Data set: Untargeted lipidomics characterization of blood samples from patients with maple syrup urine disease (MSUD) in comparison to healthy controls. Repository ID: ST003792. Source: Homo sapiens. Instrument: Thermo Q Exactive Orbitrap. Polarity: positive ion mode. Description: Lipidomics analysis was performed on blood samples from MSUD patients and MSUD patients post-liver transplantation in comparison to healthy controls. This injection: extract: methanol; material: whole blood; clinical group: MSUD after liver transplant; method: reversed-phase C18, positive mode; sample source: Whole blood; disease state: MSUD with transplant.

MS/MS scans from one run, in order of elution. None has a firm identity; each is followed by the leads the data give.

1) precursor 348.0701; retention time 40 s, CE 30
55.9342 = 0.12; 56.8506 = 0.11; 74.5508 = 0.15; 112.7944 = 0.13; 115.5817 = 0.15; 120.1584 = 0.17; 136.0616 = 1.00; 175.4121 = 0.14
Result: Best ion formula, uncertain: C10H15N5O7P+.
Possible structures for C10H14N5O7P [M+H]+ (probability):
2'-Adenylic acid, Nc1ncnc2c1ncn2C1OC(CO)C(O)C1OP(=O)(O)O (30%)
other (70%)

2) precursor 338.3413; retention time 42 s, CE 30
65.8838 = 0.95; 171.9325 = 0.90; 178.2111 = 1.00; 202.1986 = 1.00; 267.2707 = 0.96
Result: Best ion formula, uncertain: C22H44NO+. Much of the strong signal is not assigned to this ion.

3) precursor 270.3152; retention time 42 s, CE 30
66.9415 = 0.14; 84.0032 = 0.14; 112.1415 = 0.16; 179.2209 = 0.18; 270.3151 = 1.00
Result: Composition C18H40N+; not identified further.

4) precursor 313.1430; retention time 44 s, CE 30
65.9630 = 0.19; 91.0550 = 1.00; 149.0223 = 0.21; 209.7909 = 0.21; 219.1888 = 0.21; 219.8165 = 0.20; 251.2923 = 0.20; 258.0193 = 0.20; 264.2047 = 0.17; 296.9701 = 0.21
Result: [M+H]+ of C19H20O4; a weak lead is Benzyl butyl phthalate, CCCCOC(=O)c1ccccc1C(=O)OCc1ccccc1 or something close to it. Much of the strong signal is not assigned to this ion.

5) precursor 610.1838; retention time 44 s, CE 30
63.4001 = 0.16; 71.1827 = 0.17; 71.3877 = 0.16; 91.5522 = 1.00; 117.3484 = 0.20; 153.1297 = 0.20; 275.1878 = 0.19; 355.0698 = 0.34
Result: Likely siloxane background ion. This scan alone may not settle the call.

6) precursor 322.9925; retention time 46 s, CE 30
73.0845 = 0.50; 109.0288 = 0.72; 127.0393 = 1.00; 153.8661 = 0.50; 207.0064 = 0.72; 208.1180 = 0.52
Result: Composition C6H13O11P2+; not identified further. This scan alone may not settle the call. Much of the strong signal is not assigned to this ion.

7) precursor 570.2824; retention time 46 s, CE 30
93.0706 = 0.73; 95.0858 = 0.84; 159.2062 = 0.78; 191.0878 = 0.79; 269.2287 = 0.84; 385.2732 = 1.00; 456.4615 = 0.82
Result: Best ion formula, uncertain: C28H45NO9P+.
Peak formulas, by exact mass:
93.0706 = C7H9+
95.0858 = C7H11+
269.2287 = C20H29+

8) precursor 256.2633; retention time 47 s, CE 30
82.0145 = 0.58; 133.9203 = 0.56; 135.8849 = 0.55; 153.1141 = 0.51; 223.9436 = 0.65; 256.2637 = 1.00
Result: Best ion formula, uncertain: C16H34NO+.

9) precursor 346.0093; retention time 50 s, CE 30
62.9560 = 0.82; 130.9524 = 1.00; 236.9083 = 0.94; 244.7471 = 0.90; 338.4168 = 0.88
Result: Likely inorganic or metal-containing ion.

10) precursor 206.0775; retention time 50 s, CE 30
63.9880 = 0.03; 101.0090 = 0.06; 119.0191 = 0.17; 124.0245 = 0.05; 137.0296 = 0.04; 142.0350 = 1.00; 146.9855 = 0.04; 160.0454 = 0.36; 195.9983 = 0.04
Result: Likely magnesium adduct ion: MgC8H12N3O2+.

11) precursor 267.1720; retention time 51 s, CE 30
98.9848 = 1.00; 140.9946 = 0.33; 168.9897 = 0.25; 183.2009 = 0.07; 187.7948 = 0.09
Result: [M+H]+ of C12H27O4P; a weak lead is Tributyl phosphate, CCCCOP(=O)(OCCCC)OCCCC or something close to it. Likely class: Organic phosphoric acids and derivatives. The spectrum may be mixed.
Possible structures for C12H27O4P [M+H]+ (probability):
Tributyl phosphate, CCCCOP(=O)(OCCCC)OCCCC (32%)
Triisobutyl phosphate, CC(C)COP(=O)(OCC(C)C)OCC(C)C (4%)
other (64%)
Peak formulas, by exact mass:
98.9848 = H4O4P+ loss of C12H24

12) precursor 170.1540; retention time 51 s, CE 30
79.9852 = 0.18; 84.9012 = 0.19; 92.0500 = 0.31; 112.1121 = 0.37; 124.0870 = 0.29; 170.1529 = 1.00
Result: Composition C10H20NO+; not identified further. The spectrum may be mixed.

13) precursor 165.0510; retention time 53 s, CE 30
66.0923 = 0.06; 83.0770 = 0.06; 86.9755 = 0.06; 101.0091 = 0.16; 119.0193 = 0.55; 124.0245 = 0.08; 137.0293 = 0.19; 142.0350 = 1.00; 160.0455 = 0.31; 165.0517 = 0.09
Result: Likely magnesium adduct ion: MgC6H9N2O2+.

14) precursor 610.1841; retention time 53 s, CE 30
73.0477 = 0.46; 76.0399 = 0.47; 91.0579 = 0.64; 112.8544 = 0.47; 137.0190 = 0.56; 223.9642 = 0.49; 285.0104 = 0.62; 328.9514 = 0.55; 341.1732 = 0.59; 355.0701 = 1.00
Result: Likely siloxane background ion. This scan alone may not settle the call.

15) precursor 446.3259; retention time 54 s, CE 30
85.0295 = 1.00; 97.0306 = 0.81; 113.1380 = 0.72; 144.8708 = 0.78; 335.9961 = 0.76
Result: Best ion formula, uncertain: C27H44NO4+. Much of the strong signal is not assigned to this ion.

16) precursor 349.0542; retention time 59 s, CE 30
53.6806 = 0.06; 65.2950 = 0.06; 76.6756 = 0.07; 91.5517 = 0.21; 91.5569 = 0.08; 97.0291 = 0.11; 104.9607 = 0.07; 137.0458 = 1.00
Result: Tentatively Inosine-5'-monophosphate, O=c1nc[nH]c2c1ncn2C1OC(COP(=O)(O)O)C(O)C1O (C10H13N4O8P, [M+H]+).
Possible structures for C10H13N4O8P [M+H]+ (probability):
Inosine-5'-monophosphate, O=c1nc[nH]c2c1ncn2C1OC(COP(=O)(O)O)C(O)C1O (63%)
Inosine 2'-phosphate, O=c1nc[nH]c2c1ncn2C1OC(CO)C(O)C1OP(=O)(O)O (4%)
other (33%)
Peak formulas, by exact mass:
97.0291 = C5H5O2+

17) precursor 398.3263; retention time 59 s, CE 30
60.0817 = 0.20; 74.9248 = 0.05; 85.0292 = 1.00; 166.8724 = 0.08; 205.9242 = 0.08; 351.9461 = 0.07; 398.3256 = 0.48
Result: Best ion formula, uncertain: C23H44NO4+. Likely class: Fatty Acyls.
Peak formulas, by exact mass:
60.0817 = C3H10N+
85.0292 = C4H5O2+
398.3256 = precursor

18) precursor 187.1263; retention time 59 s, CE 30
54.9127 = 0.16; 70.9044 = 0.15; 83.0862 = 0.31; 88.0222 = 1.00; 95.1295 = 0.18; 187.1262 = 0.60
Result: Likely 3-cyclohexyl-1,1-dimethylthiourea, CN(C)C(=S)NC1CCCCC1 (C9H18N2S, [M+H]+). This scan alone may not settle the call.
Possible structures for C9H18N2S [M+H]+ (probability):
3-cyclohexyl-1,1-dimethylthiourea, CN(C)C(=S)NC1CCCCC1 (73%)
other (27%)
Peak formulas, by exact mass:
83.0862 = C6H11+ (*C1CCCCC1)
88.0222 = C3H6NS+ loss of C6H13N
187.1262 = precursor

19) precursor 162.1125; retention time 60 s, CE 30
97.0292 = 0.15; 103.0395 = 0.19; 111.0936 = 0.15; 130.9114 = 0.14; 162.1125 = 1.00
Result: Composition C7H16NO3+; not identified further.

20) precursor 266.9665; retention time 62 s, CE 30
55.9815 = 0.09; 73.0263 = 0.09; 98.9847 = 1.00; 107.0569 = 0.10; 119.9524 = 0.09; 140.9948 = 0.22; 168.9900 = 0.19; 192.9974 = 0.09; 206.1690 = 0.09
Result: [M+H]+ of C3H8O10P2; a weak lead is 2,3-Bisphosphoglyceric acid, O=C(O)C(COP(=O)(O)O)OP(=O)(O)O or something close to it. The spectrum may be mixed.
Possible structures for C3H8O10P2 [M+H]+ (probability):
2,3-Bisphosphoglyceric acid, O=C(O)C(COP(=O)(O)O)OP(=O)(O)O (30%)
1,3-Bisphosphoglyceric acid, O=C(OP(=O)(O)O)C(O)COP(=O)(O)O (21%)
other (49%)
Peak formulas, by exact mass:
98.9847 = H4O4P+ loss of C3H5O6P
140.9948 = C2H6O5P+ loss of CH3O5P
168.9900 = C3H6O6P+ loss of H3PO4

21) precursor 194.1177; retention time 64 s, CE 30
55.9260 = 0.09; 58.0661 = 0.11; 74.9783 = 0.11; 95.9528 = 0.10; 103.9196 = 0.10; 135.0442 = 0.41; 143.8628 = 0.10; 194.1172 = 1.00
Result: Losses from the precursor: C3H9N to 135.0442.

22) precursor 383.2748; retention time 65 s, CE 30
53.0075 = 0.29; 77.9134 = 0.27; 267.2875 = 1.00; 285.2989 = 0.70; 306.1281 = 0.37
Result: Best ion formula, uncertain: C18H41NO5P+. The selected precursor is its M+1 isotope peak.

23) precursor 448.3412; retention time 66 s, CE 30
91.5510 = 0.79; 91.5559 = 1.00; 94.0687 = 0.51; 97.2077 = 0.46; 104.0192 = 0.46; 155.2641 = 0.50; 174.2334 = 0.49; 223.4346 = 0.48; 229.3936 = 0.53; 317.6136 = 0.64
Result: Composition C27H46NO4+; not identified further. This scan alone may not settle the call. Much of the strong signal is not assigned to this ion.

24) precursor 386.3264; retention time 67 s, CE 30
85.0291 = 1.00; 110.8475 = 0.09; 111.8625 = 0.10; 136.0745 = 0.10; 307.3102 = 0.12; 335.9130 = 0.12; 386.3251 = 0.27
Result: Best ion formula, uncertain: C22H44NO4+.
Peak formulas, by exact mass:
85.0291 = C4H5O2+
386.3251 = precursor

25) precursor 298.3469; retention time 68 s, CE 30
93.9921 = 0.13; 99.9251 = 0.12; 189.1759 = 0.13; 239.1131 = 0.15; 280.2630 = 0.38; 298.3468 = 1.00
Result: Best ion formula, uncertain: C20H44N+. The spectrum may be mixed.

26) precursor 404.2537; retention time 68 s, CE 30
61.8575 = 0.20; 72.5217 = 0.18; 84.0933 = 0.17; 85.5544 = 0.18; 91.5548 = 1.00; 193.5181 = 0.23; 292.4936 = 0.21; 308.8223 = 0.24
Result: Composition C18H40NNaO5P+; not identified further. Another ion of the same compound would help confirm this. Much of the strong signal is not assigned to this ion.

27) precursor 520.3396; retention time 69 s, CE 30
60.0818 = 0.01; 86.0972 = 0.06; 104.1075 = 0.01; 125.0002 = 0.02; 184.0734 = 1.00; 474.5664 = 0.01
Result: Probably LPC 18:2, C26H50NO7P, as [M+H]+.
Peak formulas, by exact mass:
86.0972 = C5H12N+
184.0734 = C5H15NO4P+

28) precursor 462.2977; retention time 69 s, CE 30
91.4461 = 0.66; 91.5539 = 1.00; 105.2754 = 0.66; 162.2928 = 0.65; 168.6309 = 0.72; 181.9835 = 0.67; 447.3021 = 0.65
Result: Composition C25H45KNO4+; not identified further. Another ion of the same compound would help confirm this. Much of the strong signal is not assigned to this ion.

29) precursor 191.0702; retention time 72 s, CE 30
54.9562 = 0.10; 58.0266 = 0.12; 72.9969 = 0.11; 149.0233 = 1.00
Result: Best ion formula, uncertain: C11H11O3+.
Peak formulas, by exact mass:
149.0233 = C8H5O3+ loss of C3H6

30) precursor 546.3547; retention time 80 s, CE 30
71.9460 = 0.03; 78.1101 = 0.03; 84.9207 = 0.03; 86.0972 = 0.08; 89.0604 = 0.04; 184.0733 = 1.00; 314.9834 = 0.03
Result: Ion C28H53NO7P+, likely [M+H]+ of C28H52NO7P; structure open. Likely class: Glycerophospholipids.
Peak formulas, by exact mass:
86.0972 = C5H12N+
184.0733 = C5H15NO4P+
